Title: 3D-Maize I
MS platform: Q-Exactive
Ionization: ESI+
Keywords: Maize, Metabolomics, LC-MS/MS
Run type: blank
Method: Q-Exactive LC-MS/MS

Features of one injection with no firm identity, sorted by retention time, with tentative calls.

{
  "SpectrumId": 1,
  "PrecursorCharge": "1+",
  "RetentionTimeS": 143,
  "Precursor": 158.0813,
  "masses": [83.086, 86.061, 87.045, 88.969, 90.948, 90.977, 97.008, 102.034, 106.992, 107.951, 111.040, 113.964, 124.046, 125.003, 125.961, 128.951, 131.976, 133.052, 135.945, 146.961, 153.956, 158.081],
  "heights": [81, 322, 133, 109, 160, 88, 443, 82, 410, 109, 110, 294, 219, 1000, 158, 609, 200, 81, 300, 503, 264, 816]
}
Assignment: Ion formula probably C7H12NO3+. Another ion of the same compound would help confirm this. Much of the strong signal is not assigned to this ion.

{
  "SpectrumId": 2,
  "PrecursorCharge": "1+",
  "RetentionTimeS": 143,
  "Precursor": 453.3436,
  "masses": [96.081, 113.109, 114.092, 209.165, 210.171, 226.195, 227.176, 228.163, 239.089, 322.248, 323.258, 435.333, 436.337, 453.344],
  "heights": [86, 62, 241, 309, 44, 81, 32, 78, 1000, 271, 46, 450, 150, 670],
  "ann": ["C6H10N+", "", "C6H12NO+", "C12H21N2O+", "", "", "", "", "", "C18H32N3O2+ (loss of C6H13NO2)", "", "C24H43N4O3+ (loss of H2O)", "", "precursor"]
}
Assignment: Ion formula C24H45N4O4+; adduct and structure open. A better scan would help confirm this.

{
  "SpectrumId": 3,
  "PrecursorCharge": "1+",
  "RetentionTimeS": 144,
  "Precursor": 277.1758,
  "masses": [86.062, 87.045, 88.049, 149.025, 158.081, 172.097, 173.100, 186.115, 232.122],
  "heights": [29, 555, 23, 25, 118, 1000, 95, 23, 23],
  "ann": ["", "C4H7O2+ (loss of C8H18N2O3)", "", "", "C7H12NO3+ (loss of C5H13NO2)", "C8H14NO3+ (loss of C4H11NO2)", "", "", ""]
}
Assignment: Ion formula probably C12H25N2O5+.

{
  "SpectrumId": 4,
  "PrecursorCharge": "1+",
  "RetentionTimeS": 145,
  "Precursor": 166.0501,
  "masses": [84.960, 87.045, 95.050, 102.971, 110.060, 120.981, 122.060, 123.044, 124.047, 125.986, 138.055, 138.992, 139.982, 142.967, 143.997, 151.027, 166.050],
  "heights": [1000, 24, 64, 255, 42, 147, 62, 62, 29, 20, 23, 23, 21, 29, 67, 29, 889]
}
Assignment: Ion formula C8H8NO3+; adduct and structure open. May be an in-source fragment. Much of the strong signal is not assigned to this ion.

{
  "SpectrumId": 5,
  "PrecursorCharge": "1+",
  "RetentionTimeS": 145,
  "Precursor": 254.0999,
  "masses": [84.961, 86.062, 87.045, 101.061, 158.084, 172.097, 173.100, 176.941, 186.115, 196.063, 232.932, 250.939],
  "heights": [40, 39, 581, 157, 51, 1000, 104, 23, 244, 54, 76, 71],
  "ann": ["", "", "C4H7O2+ (loss of C6H10NNaO3)", "", "", "C8H14NO3+ (loss of C2H3NaO2)", "", "", "", "", "", ""]
}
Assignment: Likely formula C10H17NO5 ([M+Na]+, ion C10H17NNaO5+). Likely class: Carboxylic acids and derivatives. Another ion of the same compound would help confirm this.

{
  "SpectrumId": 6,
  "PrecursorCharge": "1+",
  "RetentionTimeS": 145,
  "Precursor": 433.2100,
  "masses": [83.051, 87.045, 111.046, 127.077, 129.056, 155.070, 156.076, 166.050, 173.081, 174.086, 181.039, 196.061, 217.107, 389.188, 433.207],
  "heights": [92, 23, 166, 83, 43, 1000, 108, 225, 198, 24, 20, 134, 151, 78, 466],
  "ann": ["", "", "C6H7O2+", "C7H11O2+", "C6H9O3+", "C8H11O3+", "", "", "C8H13O4+", "", "", "", "C10H17O5+", "", "precursor"]
}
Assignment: [M+H]+ of C20H32O10; best candidate, uncertain: 1,4,7,14,17,20-hexaoxacyclohexacosane-8,13,21,26-tetrone, O=C1CCCCC(=O)OCCOCCOC(=O)CCCCC(=O)OCCOCCO1. Likely class: Carboxylic acids and derivatives.
Possible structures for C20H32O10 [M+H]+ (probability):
- 1,4,7,14,17,20-hexaoxacyclohexacosane-8,13,21,26-tetrone, O=C1CCCCC(=O)OCCOCCOC(=O)CCCCC(=O)OCCOCCO1, p=0.64
- something else, p=0.36

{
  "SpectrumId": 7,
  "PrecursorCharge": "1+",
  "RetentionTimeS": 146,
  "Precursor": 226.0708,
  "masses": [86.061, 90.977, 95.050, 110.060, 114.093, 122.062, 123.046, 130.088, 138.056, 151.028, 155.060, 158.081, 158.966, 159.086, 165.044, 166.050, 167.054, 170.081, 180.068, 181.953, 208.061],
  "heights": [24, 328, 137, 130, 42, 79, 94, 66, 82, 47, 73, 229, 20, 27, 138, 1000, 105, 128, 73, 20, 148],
  "ann": ["", "", "C6H7O+ (loss of C4H5NO4)", "C6H8NO+ (loss of C4H4O4)", "", "", "", "", "C7H8NO2+ (loss of C3H4O3)", "", "", "", "", "", "", "C8H8NO3+ (loss of C2H4O2)", "", "C8H12NO3+ (loss of C2O2)", "", "", "C10H10NO4+ (loss of H2O)"]
}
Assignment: Tentatively HDMBOA, COc1ccc2c(c1)OC(O)C(=O)N2OC or a related isomer (C10H11NO5, [M+H]+).
Possible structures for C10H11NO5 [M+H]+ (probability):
- HDMBOA, COc1ccc2c(c1)OC(O)C(=O)N2OC, p=0.27
- something else, p=0.73

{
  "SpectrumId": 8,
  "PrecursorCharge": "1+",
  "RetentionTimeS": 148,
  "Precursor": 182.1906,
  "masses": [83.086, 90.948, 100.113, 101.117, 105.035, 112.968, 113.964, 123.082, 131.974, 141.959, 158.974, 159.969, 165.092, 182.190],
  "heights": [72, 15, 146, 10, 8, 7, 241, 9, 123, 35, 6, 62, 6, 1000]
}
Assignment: Ion formula C12H24N+; adduct and structure open.

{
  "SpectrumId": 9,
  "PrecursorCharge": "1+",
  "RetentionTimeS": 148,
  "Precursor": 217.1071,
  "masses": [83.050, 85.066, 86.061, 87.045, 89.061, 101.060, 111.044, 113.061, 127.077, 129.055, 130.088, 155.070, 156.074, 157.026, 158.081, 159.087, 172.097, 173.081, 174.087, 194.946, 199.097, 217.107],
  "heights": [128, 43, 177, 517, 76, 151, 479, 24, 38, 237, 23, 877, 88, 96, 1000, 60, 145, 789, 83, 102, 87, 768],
  "ann": ["C5H7O+ (loss of C5H10O4)", "C5H9O+ (loss of C5H8O4)", "", "C4H7O2+ (loss of C6H10O3)", "C4H9O2+ (loss of C6H8O3)", "C5H9O2+ (loss of C5H8O3)", "C6H7O2+ (loss of C4H10O3)", "", "", "C6H9O3+ (loss of C4H8O2)", "", "C8H11O3+ (loss of C2H6O2)", "", "", "", "", "", "C8H13O4+ (loss of C2H4O)", "", "", "C10H15O4+ (loss of H2O)", "precursor"]
}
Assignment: Ion formula C10H17O5+; adduct and structure open. A better scan would help confirm this.

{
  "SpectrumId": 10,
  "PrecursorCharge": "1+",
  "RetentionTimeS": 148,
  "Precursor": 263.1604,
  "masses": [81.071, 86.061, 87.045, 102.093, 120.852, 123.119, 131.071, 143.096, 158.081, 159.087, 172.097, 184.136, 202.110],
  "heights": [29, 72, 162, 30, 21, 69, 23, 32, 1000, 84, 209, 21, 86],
  "ann": ["", "C4H8NO+ (loss of C7H15NO4)", "C4H7O2+ (loss of C7H16N2O3)", "", "", "", "", "", "C7H12NO3+ (loss of C4H11NO2)", "", "C8H14NO3+ (loss of C3H9NO2)", "", ""]
}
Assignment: Ion formula probably C11H23N2O5+.
Possible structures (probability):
- NCCOCCOCCNC(=O)CCCC(=O)O as [M+H]+, p=0.06
- 2-(butanoylamino)-5-ethoxy-5-oxopentanoic acid, CCCC(=O)NC(CCC(=O)OCC)C(=O)O as [M+NH4]+, p=0.06
- something else, p=0.88

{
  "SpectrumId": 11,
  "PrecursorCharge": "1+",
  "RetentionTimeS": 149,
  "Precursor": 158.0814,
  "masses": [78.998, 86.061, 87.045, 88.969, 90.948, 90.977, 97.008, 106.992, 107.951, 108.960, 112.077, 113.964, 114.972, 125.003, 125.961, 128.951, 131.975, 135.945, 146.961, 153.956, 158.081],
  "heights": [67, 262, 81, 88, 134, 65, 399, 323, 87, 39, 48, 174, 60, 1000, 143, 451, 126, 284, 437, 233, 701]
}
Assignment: Ion formula C7H12NO3+; adduct and structure open. Another ion of the same compound would help confirm this. Much of the strong signal is not assigned to this ion.

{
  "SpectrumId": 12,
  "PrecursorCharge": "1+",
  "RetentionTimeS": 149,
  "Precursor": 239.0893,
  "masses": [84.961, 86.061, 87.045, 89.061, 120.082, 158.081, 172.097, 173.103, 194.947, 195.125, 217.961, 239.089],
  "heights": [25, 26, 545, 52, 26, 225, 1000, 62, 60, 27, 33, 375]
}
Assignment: Ion formula probably C10H16NaO5+. Another ion of the same compound would help confirm this. Much of the strong signal is not assigned to this ion.

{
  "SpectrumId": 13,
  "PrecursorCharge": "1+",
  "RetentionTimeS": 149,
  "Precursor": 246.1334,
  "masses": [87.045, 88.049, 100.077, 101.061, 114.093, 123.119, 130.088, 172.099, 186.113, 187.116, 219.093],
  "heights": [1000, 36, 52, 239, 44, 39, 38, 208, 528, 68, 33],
  "ann": ["C4H7O2+ (loss of C7H13NO3)", "", "", "", "", "", "", "", "C9H16NO3+ (loss of C2H4O2)", "", ""]
}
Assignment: Likely formula C11H19NO5 ([M+H]+, ion C11H20NO5+). Likely class: Carboxylic acids and derivatives.
Possible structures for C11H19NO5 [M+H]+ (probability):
- CCC(=O)OCCN(CCOC(C)=O)C(C)=O (in silico), p=0.14
- CCC(=O)N(CCOC(C)=O)CCOC(C)=O (in silico), p=0.05
- something else, p=0.81

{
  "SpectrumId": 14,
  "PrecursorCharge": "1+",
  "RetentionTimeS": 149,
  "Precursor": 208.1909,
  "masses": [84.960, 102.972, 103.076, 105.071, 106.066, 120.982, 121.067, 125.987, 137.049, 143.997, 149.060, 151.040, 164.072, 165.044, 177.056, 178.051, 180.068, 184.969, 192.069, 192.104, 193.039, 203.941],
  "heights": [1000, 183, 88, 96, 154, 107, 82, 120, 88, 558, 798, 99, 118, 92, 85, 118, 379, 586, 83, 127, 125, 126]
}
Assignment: Ion formula probably C10H26NO3+. This spectrum alone may not be enough to confirm it. Much of the strong signal is not assigned to this ion.

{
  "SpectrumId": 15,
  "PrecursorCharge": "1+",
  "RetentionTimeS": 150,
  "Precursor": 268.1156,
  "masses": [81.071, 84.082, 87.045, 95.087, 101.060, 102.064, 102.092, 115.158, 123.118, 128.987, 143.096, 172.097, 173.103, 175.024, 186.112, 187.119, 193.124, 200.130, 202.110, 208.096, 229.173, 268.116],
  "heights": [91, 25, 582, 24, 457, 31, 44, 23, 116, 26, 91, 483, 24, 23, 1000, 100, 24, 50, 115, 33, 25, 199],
  "ann": ["C6H9+ (loss of C5H10NNaO5)", "", "C4H7O2+ (loss of C7H12NNaO3)", "", "C5H9O2+ (loss of C6H10NNaO3)", "", "C5H12NO+ (loss of C6H7NaO4)", "", "", "", "", "C8H14NO3+ (loss of C3H5NaO2)", "", "", "C9H16NO3+ (loss of C2H3NaO2)", "", "", "", "", "", "", "precursor"]
}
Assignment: Likely formula C11H19NO5 ([M+Na]+, ion C11H19NNaO5+). Likely class: Carboxylic acids and derivatives. Another ion of the same compound would help confirm this.

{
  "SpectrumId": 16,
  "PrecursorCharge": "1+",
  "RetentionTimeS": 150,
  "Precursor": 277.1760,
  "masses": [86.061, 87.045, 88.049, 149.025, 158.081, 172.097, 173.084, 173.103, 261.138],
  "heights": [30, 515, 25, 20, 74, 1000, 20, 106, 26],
  "ann": ["", "C4H7O2+ (loss of C8H18N2O3)", "", "", "C7H12NO3+ (loss of C5H13NO2)", "C8H14NO3+ (loss of C4H11NO2)", "", "", ""]
}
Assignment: Ion formula probably C12H25N2O5+.

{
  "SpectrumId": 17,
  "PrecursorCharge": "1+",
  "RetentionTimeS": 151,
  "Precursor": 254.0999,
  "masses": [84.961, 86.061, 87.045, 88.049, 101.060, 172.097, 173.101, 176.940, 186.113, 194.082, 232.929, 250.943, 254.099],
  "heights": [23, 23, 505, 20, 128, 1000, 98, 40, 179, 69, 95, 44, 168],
  "ann": ["", "", "C4H7O2+ (loss of C6H10NNaO3)", "", "C5H9O2+ (loss of C5H8NNaO3)", "C8H14NO3+ (loss of C2H3NaO2)", "", "", "C9H16NO3+ (loss of CHNaO2)", "C10H12NO3+ (loss of H5NaO2)", "", "", "precursor"]
}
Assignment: [M+Na]+ of C10H17NO5; best candidate, uncertain: 2-[acetyl(2-acetyloxyethyl)amino]ethyl acetate, CC(=O)OCCN(CCOC(C)=O)C(C)=O. Likely class: Carboxylic acids and derivatives.
Possible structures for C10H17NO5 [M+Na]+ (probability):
- 2-[acetyl(2-acetyloxyethyl)amino]ethyl acetate, CC(=O)OCCN(CCOC(C)=O)C(C)=O, p=0.64
- something else, p=0.36

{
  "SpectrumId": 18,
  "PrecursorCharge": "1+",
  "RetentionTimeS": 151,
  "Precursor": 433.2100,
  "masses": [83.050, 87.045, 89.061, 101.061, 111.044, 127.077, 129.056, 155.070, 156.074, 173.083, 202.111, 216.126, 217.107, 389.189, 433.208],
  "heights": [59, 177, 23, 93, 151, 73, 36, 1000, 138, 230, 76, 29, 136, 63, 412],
  "ann": ["C5H7O+", "C4H7O2+", "", "", "C6H7O2+", "", "", "C8H11O3+", "", "", "", "", "C10H17O5+", "", "precursor"]
}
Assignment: [2M+H]+ of C10H16O5; best candidate, uncertain: Lactone G (AA-DEG), O=C1CCCCC(=O)OCCOCCO1. Another ion of the same compound would help confirm this.

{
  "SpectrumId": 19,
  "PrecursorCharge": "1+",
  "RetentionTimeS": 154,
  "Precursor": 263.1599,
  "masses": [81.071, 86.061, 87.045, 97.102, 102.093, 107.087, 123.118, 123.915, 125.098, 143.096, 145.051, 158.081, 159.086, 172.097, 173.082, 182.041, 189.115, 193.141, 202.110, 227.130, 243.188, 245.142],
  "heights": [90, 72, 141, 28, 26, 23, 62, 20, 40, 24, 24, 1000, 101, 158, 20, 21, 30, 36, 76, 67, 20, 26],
  "ann": ["", "C4H8NO+ (loss of C7H15NO4)", "C4H7O2+ (loss of C7H16N2O3)", "", "", "", "C9H15+ (loss of C2H8N2O5)", "", "C8H13O+ (loss of C3H10N2O4)", "", "", "C7H12NO3+ (loss of C4H11NO2)", "", "C8H14NO3+ (loss of C3H9NO2)", "", "", "", "", "", "", "", ""]
}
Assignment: Ion formula probably C11H23N2O5+.
Possible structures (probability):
- NCCOCCOCCNC(=O)CCCC(=O)O as [M+H]+, p=0.06
- 2-(butanoylamino)-5-ethoxy-5-oxopentanoic acid, CCCC(=O)NC(CCC(=O)OCC)C(=O)O as [M+NH4]+, p=0.06
- something else, p=0.88

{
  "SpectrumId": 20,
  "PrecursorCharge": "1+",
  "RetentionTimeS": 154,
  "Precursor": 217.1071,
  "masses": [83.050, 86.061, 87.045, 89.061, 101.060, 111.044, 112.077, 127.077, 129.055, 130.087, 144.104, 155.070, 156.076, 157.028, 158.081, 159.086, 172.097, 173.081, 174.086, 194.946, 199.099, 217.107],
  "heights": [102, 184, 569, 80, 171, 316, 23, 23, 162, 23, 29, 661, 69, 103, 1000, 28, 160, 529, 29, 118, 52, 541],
  "ann": ["C5H7O+ (loss of C5H10O4)", "", "C4H7O2+ (loss of C6H10O3)", "C4H9O2+ (loss of C6H8O3)", "C5H9O2+ (loss of C5H8O3)", "C6H7O2+ (loss of C4H10O3)", "", "", "C6H9O3+ (loss of C4H8O2)", "", "", "C8H11O3+ (loss of C2H6O2)", "", "", "", "", "", "C8H13O4+ (loss of C2H4O)", "", "", "", "precursor"]
}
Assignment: Ion formula C10H17O5+; adduct and structure open. A better scan would help confirm this.

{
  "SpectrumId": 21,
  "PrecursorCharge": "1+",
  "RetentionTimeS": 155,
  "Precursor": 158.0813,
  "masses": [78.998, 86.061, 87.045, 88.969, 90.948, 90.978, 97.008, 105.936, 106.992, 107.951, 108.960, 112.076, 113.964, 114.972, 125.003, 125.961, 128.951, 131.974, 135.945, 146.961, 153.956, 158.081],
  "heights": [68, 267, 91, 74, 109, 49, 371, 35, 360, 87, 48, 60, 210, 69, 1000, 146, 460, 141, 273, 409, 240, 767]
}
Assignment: Ion formula C7H12NO3+; adduct and structure open. Another ion of the same compound would help confirm this. Much of the strong signal is not assigned to this ion.

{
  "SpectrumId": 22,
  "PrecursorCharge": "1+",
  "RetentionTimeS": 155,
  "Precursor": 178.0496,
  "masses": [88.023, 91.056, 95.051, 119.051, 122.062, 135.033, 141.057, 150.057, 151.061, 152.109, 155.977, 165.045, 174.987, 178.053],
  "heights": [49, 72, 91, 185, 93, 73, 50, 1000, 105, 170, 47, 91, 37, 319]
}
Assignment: Ion formula probably C9H8NO3+. A better scan would help confirm this.
